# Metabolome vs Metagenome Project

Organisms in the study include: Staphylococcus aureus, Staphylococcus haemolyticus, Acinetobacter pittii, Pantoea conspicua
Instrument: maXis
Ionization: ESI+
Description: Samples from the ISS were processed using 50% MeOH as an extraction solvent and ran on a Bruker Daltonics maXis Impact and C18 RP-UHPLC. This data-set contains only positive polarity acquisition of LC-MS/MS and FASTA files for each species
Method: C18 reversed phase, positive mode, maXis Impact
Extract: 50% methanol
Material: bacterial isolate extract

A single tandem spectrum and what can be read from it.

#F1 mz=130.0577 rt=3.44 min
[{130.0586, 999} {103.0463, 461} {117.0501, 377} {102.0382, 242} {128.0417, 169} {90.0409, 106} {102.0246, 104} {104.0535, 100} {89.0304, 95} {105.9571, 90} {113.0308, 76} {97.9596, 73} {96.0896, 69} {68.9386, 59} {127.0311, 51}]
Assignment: Precursor loses NH3 to 113.0308, HCN to 103.0463. No confident formula. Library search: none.
